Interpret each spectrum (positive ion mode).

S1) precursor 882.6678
882.664:11 <precursor>
722.618:9
721.617:47
720.613:100 <C44H82NO6+>
702.602:6 <C44H80NO5+>
-> Ion formula probably C50H92NO11+. Another ion of the same compound would help confirm this. Confidence 0.72. It comes off at 13.5 min.

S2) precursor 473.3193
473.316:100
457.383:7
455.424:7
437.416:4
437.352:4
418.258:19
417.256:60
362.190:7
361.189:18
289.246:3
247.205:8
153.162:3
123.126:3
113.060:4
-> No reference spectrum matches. No formula scored well. Neutral losses: C4H8 to 417.256. By mass alone: 113.060 C6H9O2+. It comes off at 13.6 min.

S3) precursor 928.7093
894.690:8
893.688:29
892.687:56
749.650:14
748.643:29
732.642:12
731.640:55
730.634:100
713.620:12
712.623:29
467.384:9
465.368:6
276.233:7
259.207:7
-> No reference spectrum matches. No formula scored well. Neutral losses: 2 H2O to 892.687, C6H12O6 to 748.643. It comes off at 14.2 min.

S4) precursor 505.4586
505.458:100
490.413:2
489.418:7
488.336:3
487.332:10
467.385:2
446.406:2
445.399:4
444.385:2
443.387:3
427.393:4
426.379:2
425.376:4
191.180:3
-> Ion formula C31H62NaO3+; adduct and structure open. Another ion of the same compound would help confirm this. It comes off at 14.3 min.

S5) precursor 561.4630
503.408:6 <C32H55O4+>
485.396:21 <C32H53O3+>
444.387:8
443.387:58 <C30H51O2+>
426.380:19
425.376:100 <C30H49O+>
407.363:6 <C25H47N2O2+>
235.205:8 <C16H27O+>
233.189:13 <C16H25O+>
217.194:14 <C16H25+>
205.195:7 <C15H25+>
191.178:44
149.133:5
121.103:7
-> Ion formula probably C34H61N2O4+. Confidence 0.58. It comes off at 14.4 min.

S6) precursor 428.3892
426.383:4
426.339:5
412.364:38
411.361:100 <C29H47O+>
394.350:6
393.350:23 <C29H45+>
111.115:4
109.103:5
97.101:4 <C7H13+>
-> Ion C29H50NO+, likely [M+NH4]+ of C29H46O; structure open. Confidence 0.76. It comes off at 14.4 min.

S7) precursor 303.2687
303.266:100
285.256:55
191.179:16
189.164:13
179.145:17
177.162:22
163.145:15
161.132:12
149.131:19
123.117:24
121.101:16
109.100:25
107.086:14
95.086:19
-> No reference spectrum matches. No formula scored well. By mass alone: 161.132 C12H17+, 107.086 C8H11+, 95.086 C7H11+. It comes off at 14.8 min.

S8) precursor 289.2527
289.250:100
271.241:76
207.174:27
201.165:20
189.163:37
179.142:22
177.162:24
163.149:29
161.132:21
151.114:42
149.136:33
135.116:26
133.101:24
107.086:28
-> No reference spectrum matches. No formula scored well. Neutral losses: H2O to 271.241. By mass alone: 161.132 C12H17+, 133.101 C10H13+, 107.086 C8H11+. It comes off at 14.8 min.

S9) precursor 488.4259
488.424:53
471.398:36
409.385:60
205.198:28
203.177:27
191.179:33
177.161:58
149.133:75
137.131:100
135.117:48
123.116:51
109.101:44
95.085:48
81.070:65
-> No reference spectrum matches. No formula scored well. Neutral losses: NH3 to 471.398. By mass alone: 109.101 C8H13+, 95.085 C7H11+, 81.070 C6H9+. It comes off at 14.8 min.

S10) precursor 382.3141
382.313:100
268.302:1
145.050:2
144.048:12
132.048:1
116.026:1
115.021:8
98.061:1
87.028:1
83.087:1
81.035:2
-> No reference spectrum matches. Candidate ion formulas, none certain: C23H44NOS+ (score 0.16, explains 56%). It comes off at 15.0 min.

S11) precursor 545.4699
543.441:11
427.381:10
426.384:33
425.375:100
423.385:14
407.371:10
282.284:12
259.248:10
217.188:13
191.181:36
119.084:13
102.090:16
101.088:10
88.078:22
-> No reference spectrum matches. No formula scored well. It comes off at 15.1 min.

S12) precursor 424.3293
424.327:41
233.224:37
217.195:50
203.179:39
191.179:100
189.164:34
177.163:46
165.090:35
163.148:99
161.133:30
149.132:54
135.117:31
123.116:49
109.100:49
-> Ion formula probably C29H43O2+. The selected precursor is its M+1 isotope peak. Confidence 0.84. It comes off at 15.3 min.

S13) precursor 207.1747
207.173:100 <precursor>
190.163:6
189.164:97 <C14H21+>
165.114:15
163.149:16
151.112:5 <C10H15O+>
149.128:6
147.120:8
136.121:5
135.116:33
133.098:16
123.110:5
123.080:6 <C8H11O+>
107.085:7 <C8H11+>
-> Ion formula probably C14H23O+. The call may need more than this one scan. Confidence 0.76. It comes off at 15.3 min.

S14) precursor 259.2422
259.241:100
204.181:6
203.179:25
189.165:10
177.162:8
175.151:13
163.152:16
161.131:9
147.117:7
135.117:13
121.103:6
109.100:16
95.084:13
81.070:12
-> Ion formula C19H31+; adduct and structure open. It comes off at 15.8 min.

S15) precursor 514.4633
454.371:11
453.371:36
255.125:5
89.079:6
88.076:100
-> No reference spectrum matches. Candidate ion formulas, none certain: C34H60NO2+ (score 0.17, explains 28%). By mass alone: 88.076 C4H10NO+. It comes off at 15.8 min.

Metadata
Source given for the study: eudicotyledons
Acquired on: Maxis II q-TOF
Preparation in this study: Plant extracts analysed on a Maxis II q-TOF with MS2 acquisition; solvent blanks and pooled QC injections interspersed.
Data set: Various plant parts
